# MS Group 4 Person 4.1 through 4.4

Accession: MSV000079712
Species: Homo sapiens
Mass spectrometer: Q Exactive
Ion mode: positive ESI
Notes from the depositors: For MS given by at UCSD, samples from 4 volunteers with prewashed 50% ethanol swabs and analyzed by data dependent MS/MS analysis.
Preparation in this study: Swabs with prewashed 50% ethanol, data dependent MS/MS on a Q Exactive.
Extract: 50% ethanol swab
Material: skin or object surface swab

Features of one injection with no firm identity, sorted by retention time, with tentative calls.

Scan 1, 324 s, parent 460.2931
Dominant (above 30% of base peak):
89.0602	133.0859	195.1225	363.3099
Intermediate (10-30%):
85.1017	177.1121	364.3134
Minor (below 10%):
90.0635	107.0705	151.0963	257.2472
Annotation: [M+NH4]+ of C20H42O8S; a weak lead is CCCCCCCCCCCCOCCOCCOCCOCCOS(=O)(=O)O or something close to it. Class: Organic sulfuric acids and derivatives. This scan alone may not settle the call.
Chance of each structure for C20H42O8S [M+NH4]+: 68% CCCCCCCCCCCCOCCOCCOCCOCCOS(=O)(=O)O; 32% something else

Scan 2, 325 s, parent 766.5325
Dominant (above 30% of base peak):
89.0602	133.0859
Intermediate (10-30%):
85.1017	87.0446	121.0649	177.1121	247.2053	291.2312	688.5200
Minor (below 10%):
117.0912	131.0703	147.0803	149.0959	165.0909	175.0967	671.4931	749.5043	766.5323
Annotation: [M+NH4]+ of C39H72O13; a weak lead is CCCCCCCCCc1ccc(OCCOCCOCCOCCOCCOCCOCCOCCOCCOCCOCCOCCO)cc1 or something close to it.
Chance of each structure for C39H72O13 [M+NH4]+: 33% CCCCCCCCCc1ccc(OCCOCCOCCOCCOCCOCCOCCOCCOCCOCCOCCOCCO)cc1; 4% CCCCCCC(C)(C)c1ccc(OCCOCCOCCOCCOCCOCCOCCOCCOCCOCCOCCOCCO)cc1; 63% something else

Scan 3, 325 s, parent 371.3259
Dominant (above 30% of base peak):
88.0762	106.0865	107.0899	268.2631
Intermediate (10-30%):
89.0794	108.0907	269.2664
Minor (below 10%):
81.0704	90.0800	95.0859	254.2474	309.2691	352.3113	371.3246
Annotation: Best ion formula, uncertain: C21H43N2O3+. This scan alone may not settle the call.
